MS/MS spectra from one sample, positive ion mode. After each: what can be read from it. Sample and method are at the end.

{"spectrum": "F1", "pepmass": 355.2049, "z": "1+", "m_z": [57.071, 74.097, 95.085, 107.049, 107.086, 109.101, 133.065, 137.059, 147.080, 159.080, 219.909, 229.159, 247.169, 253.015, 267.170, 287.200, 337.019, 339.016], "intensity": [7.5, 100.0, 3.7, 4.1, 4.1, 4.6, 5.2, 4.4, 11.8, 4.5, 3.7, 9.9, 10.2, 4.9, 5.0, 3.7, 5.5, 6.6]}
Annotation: Small ions: 147.080 C10H11O+, 133.065 C9H9O+. Retention time: 2.8 min.

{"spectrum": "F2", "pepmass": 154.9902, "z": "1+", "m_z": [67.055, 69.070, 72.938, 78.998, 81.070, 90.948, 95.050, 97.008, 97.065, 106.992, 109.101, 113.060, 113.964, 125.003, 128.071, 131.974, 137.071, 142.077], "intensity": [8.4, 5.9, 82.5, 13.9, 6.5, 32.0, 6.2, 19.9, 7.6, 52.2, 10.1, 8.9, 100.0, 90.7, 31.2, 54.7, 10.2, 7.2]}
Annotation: Likely iron adduct ion: FeC4H7N2O+. Retention time: 2.9 min.

{"spectrum": "F3", "pepmass": 392.2276, "z": "1+", "m_z": [57.071, 74.097, 75.100, 81.070, 85.065, 93.070, 95.050, 99.044, 107.086, 109.065, 121.101, 145.102, 149.097, 173.096, 175.076, 175.112, 215.105, 375.135], "intensity": [11.2, 100.0, 6.2, 5.8, 5.6, 5.7, 6.1, 5.6, 5.4, 5.0, 4.7, 5.0, 4.8, 6.3, 4.8, 5.1, 5.1, 4.9], "ann": ["C4H9+", "", "", "C6H9+", "C5H9O+", "C7H9+", "C6H7O+", "C5H7O2+", "C8H11+", "C7H9O+", "", "", "C10H13O+", "C12H13O+", "C11H11O2+", "C12H15O+", "", ""]}
Annotation: Tentative composition C18H34NO8+. This spectrum alone may not be enough to confirm it. Retention time: 2.9 min.

{"spectrum": "F4", "pepmass": 171.1490, "z": "1+", "m_z": [55.055, 57.034, 72.045, 83.086, 89.071, 90.903, 130.966, 131.085, 131.930, 132.065, 132.081, 143.085, 145.101, 146.081, 148.977, 149.940, 150.013, 171.149], "intensity": [19.1, 86.2, 95.8, 29.8, 100.0, 16.0, 11.2, 19.3, 13.0, 12.0, 24.2, 14.3, 16.7, 52.0, 26.0, 30.3, 12.3, 79.3], "ann": ["C4H7+", "C3H5O+", "C3H6NO+ loss of C6H13N", "C6H11+ loss of C3H8N2O", "C3H9N2O+ loss of C6H10", "", "", "", "", "", "", "", "", "", "", "", "", "C9H19N2O+ (precursor)"]}
Annotation: Likely formula C9H18N2O ([M+H]+, ion C9H19N2O+). Retention time: 2.9 min.

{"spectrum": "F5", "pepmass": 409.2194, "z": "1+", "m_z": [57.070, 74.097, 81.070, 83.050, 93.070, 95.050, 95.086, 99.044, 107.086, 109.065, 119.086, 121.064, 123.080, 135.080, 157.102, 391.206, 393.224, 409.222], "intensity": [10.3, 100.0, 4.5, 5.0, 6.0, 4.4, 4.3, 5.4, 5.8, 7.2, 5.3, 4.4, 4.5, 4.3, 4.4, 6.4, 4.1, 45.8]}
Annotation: Tentative composition C20H34NaO7+. This spectrum alone may not be enough to confirm it. Some main peaks are unassigned, so the spectrum may be mixed. Retention time: 2.9 min.

{"spectrum": "F6", "pepmass": 167.1066, "z": "1+", "m_z": [79.055, 81.034, 81.070, 84.960, 93.070, 95.086, 105.070, 107.086, 109.065, 116.966, 121.065, 121.101, 123.080, 123.117, 139.982, 144.961, 149.096, 167.106], "intensity": [18.8, 13.9, 24.5, 100.0, 30.2, 17.2, 15.4, 43.6, 26.6, 40.9, 26.2, 15.7, 15.0, 14.4, 28.7, 15.2, 26.9, 18.0], "ann": ["C6H7+ loss of C4H8O2", "C5H5O+ loss of C5H10O", "C6H9+ loss of C4H6O2", "", "C7H9+ loss of C3H6O2", "C7H11+ loss of C3H4O2", "C8H9+ loss of C2H6O2", "C8H11+ loss of C2H4O2", "C7H9O+ loss of C3H6O", "", "C8H9O+ loss of C2H6O", "", "C8H11O+ loss of C2H4O", "", "", "", "C10H13O+ loss of H2O", "C10H15O2+ (precursor)"]}
Annotation: Likely formula C10H14O2 ([M+H]+, ion C10H15O2+). Retention time: 2.9 min.

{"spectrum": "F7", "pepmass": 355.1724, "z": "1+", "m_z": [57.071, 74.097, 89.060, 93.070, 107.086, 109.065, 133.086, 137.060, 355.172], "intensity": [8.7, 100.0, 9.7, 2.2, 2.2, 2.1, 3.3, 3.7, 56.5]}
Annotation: Tentative composition C16H28NaO7+. Another ion of the same compound would help confirm this. Some main peaks are unassigned, so the spectrum may be mixed. Retention time: 2.9 min.

{"spectrum": "F8", "pepmass": 330.2273, "z": "1+", "m_z": [57.071, 69.034, 74.097, 81.070, 85.029, 93.070, 95.086, 99.044, 107.086, 109.065, 109.101, 119.085, 132.102, 135.117, 145.101, 147.080, 153.127, 203.106], "intensity": [10.7, 3.9, 100.0, 5.4, 5.9, 10.7, 6.2, 5.1, 11.5, 4.5, 4.6, 5.1, 5.8, 9.1, 4.2, 5.3, 8.0, 4.4], "ann": ["C4H9+", "", "", "C6H9+", "C4H5O2+", "C7H9+", "C7H11+", "C5H7O2+", "C8H11+", "C7H9O+", "C8H13+", "C9H11+", "", "", "", "C10H11O+", "C10H17O+", ""]}
Annotation: Tentative composition C17H32NO5+. Retention time: 2.9 min.

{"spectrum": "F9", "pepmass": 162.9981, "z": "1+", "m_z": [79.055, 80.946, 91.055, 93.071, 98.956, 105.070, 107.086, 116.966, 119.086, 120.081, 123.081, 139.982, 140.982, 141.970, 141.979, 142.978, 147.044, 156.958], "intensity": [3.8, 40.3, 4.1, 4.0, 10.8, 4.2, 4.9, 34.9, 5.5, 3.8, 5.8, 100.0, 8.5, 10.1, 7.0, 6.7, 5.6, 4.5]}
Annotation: Likely inorganic or metal-containing ion. Retention time: 2.9 min.

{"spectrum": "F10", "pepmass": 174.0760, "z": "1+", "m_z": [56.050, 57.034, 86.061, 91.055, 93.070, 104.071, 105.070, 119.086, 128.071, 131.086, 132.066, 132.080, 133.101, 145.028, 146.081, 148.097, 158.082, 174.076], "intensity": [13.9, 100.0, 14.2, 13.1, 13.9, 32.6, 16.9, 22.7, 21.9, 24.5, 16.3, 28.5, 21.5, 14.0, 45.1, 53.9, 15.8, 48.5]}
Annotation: Tentative composition C7H12NO4+. Retention time: 2.9 min.

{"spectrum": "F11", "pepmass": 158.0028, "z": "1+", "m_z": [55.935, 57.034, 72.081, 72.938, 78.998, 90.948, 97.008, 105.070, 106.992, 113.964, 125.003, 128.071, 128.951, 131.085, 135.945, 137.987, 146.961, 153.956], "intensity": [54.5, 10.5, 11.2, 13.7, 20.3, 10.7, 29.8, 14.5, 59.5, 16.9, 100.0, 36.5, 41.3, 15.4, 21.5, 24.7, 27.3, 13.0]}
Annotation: Unassigned. Retention time: 2.9 min.

{"spectrum": "F12", "pepmass": 171.1492, "z": "1+", "m_z": [55.055, 57.034, 67.055, 72.045, 83.086, 89.071, 90.904, 109.101, 131.085, 131.930, 132.081, 143.085, 145.101, 146.081, 148.977, 149.940, 150.015, 171.149], "intensity": [16.5, 78.7, 12.1, 97.6, 31.1, 100.0, 12.1, 12.7, 20.2, 15.9, 26.1, 12.1, 10.7, 48.6, 21.5, 25.3, 13.0, 85.0], "ann": ["C4H7+", "C3H5O+", "C5H7+", "C3H6NO+ loss of C6H13N", "C6H11+ loss of C3H8N2O", "C3H9N2O+ loss of C6H10", "", "C8H13+ loss of CH6N2O", "", "", "", "", "", "", "", "", "", "C9H19N2O+ (precursor)"]}
Annotation: Likely formula C9H18N2O ([M+H]+, ion C9H19N2O+). Retention time: 3.0 min.

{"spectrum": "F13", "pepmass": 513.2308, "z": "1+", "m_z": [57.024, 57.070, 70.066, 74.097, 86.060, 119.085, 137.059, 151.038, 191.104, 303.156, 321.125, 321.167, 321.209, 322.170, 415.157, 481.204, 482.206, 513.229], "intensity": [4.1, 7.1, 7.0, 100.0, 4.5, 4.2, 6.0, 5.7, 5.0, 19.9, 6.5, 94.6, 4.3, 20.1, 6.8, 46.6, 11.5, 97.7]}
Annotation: Losses from the precursor: CH4O to 481.204. Small ions: 74.097 C4H12N+, 70.066 C4H8N+, 57.070 C4H9+. Retention time: 3.0 min.

{"spectrum": "F14", "pepmass": 315.1954, "z": "1+", "m_z": [57.071, 74.097, 81.070, 93.070, 95.086, 107.086, 109.102, 119.086, 121.065, 145.101, 147.080, 161.096, 187.111, 218.193, 254.166, 269.190, 270.192, 315.195], "intensity": [13.2, 100.0, 12.8, 11.6, 17.7, 15.7, 15.9, 14.5, 12.8, 12.0, 18.4, 22.7, 40.3, 11.8, 27.0, 54.5, 16.9, 31.8], "ann": ["C4H9+", "", "C6H9+", "C7H9+", "C7H11+", "C8H11+", "C8H13+", "C9H11+", "C8H9O+", "", "C10H11O+", "C11H13O+", "C13H15O+", "", "C18H22O+•", "C19H25O+ loss of CH2O2", "", "C20H27O3+ (precursor)"]}
Annotation: Likely formula C20H26O3 ([M+H]+, ion C20H27O3+). Retention time: 3.0 min.

{"spectrum": "F15", "pepmass": 365.1955, "z": "1+", "m_z": [71.049, 74.097, 81.070, 93.070, 95.086, 99.044, 105.070, 107.086, 135.080, 149.096, 159.080, 165.091, 167.107, 168.110, 219.187, 283.168, 301.179, 365.196], "intensity": [18.4, 100.0, 28.1, 20.2, 26.6, 22.1, 20.9, 29.3, 20.5, 18.3, 20.2, 18.7, 51.6, 78.1, 26.0, 27.0, 26.2, 61.4], "ann": ["C4H7O+", "", "C6H9+", "C7H9+", "C7H11+", "C5H7O2+", "C8H9+", "C8H11+", "C9H11O+", "C10H13O+", "C11H11O+", "C10H13O2+", "C10H15O2+", "", "", "", "", "C20H29O6+ (precursor)"]}
Annotation: Tentative composition C20H29O6+. Retention time: 3.0 min.

{"spectrum": "F16", "pepmass": 330.2274, "z": "1+", "m_z": [57.071, 74.097, 81.070, 93.070, 95.049, 95.086, 105.070, 107.086, 119.086, 121.065, 135.080, 145.101, 147.080, 161.095, 185.096, 213.126, 269.190, 315.195], "intensity": [12.6, 100.0, 11.1, 9.6, 7.3, 10.2, 9.4, 12.1, 11.7, 7.5, 7.9, 8.3, 7.2, 10.3, 7.2, 7.6, 17.6, 12.5], "ann": ["C4H9+", "C4H12N+", "C6H9+", "C7H9+", "C6H7O+", "C7H11+", "C8H9+", "C8H11+", "C9H11+", "C8H9O+", "C9H11O+", "", "C10H11O+", "C11H13O+", "", "", "", ""]}
Annotation: Tentative composition C17H32NO5+. Retention time: 3.0 min.

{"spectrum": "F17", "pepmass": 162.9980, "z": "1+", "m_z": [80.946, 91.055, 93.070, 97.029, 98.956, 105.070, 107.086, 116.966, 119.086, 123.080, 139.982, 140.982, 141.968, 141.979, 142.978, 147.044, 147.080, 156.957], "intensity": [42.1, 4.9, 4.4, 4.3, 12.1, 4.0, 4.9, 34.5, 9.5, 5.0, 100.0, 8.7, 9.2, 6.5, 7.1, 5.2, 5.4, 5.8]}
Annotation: Likely inorganic or metal-containing ion. Retention time: 3.0 min.

{"spectrum": "F18", "pepmass": 171.1492, "z": "1+", "m_z": [55.055, 57.034, 72.045, 83.086, 89.071, 90.903, 131.085, 131.929, 132.066, 132.081, 143.086, 145.101, 146.081, 148.977, 149.940, 150.014, 156.093, 171.149], "intensity": [13.7, 74.3, 96.2, 26.1, 100.0, 9.6, 17.1, 14.6, 11.7, 23.7, 11.9, 11.5, 46.2, 23.0, 22.0, 10.8, 9.3, 88.5], "ann": ["C4H7+", "C3H5O+", "C3H6NO+ loss of C6H13N", "C6H11+ loss of C3H8N2O", "C3H9N2O+ loss of C6H10", "", "", "", "", "", "", "", "", "", "", "", "", "C9H19N2O+ (precursor)"]}
Annotation: Likely formula C9H18N2O ([M+H]+, ion C9H19N2O+). Retention time: 3.1 min.

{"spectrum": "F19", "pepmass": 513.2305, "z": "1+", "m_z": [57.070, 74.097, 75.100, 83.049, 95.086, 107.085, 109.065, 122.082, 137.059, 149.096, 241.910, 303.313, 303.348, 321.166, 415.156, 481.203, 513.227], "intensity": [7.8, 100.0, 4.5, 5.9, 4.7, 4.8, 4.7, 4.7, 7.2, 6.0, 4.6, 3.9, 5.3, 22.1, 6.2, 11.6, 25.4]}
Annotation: Small ions: 149.096 C10H13O+, 83.049 C5H7O+. Retention time: 3.1 min.

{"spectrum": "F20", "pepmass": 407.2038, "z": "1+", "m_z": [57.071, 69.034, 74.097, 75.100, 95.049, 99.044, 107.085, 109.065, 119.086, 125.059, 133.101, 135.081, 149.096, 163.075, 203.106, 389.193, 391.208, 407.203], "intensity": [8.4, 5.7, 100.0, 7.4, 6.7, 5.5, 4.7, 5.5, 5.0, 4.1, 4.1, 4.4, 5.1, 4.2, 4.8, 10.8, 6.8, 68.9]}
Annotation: Likely formula C20H32O7 ([M+Na]+, ion C20H32NaO7+). Some main peaks are unassigned, so the spectrum may be mixed. Retention time: 3.1 min.

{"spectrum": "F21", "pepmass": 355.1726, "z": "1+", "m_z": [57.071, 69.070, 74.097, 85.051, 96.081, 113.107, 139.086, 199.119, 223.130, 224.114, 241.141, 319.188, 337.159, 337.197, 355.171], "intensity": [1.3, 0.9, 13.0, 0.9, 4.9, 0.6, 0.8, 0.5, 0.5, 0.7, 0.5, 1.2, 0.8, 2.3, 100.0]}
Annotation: Small ions: 96.081 C6H10N+, 74.097 C4H12N+, 69.070 C5H9+. Retention time: 3.1 min.

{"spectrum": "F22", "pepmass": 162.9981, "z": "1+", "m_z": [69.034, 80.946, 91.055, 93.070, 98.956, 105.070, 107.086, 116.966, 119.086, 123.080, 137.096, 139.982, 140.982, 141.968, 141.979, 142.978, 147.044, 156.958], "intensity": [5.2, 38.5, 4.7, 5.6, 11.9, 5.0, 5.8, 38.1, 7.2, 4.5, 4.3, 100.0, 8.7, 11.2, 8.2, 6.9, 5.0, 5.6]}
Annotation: Likely inorganic or metal-containing ion. Retention time: 3.1 min.

{"spectrum": "F23", "pepmass": 167.1066, "z": "1+", "m_z": [67.055, 79.055, 81.070, 84.960, 87.045, 93.070, 95.086, 107.086, 109.065, 111.044, 111.081, 116.966, 121.101, 123.080, 139.112, 139.982, 144.960, 167.106], "intensity": [10.9, 11.9, 63.5, 100.0, 34.3, 26.4, 30.9, 31.6, 21.4, 12.8, 11.1, 36.5, 28.9, 12.2, 18.0, 28.7, 14.4, 68.2], "ann": ["C5H7+", "C6H7+ loss of C4H8O2", "C6H9+ loss of C4H6O2", "", "C4H7O2+ loss of C6H8", "C7H9+ loss of C3H6O2", "C7H11+ loss of C3H4O2", "C8H11+ loss of C2H4O2", "C7H9O+ loss of C3H6O", "C6H7O2+ loss of C4H8", "C7H11O+ loss of C3H4O", "", "", "C8H11O+ loss of C2H4O", "C9H15O+ loss of CO", "", "", "C10H15O2+ (precursor)"]}
Annotation: Likely formula C10H14O2 ([M+H]+, ion C10H15O2+). Retention time: 3.1 min.

{"spectrum": "F24", "pepmass": 171.1491, "z": "1+", "m_z": [55.055, 57.034, 72.045, 83.086, 89.071, 90.904, 117.070, 131.086, 131.930, 132.065, 132.080, 143.086, 145.101, 146.081, 148.977, 149.940, 150.014, 171.149], "intensity": [15.9, 74.2, 97.4, 28.6, 100.0, 12.8, 9.3, 37.1, 16.5, 10.5, 19.7, 13.5, 15.6, 46.0, 21.5, 27.8, 13.0, 92.7], "ann": ["C4H7+", "C3H5O+", "C3H6NO+ loss of C6H13N", "C6H11+ loss of C3H8N2O", "C3H9N2O+ loss of C6H10", "", "", "", "", "", "", "", "", "", "", "", "", "C9H19N2O+ (precursor)"]}
Annotation: Likely formula C9H18N2O ([M+H]+, ion C9H19N2O+). Retention time: 3.2 min.

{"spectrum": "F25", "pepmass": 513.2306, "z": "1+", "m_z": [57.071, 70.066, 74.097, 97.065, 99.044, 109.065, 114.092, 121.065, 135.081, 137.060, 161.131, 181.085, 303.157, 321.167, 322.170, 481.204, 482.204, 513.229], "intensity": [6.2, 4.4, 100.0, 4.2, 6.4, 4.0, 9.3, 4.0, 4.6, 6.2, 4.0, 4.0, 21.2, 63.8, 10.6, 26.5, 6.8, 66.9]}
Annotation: Small ions: 114.092 C6H12NO+, 99.044 C5H7O2+, 74.097 C4H12N+. Retention time: 3.2 min.

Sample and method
Source given for the study: environmental samples
Mass spectrometer: Q Exactive HF
Preparation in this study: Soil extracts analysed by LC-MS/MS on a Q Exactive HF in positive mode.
Sample metadata: method: positive mode LC-MS/MS, Q Exactive HF; setting: forest; material: forest soil
Project: Tuebingen Forest Soil Meta-Metabolome
Keywords: Soil, Meta-Metabolome
Repository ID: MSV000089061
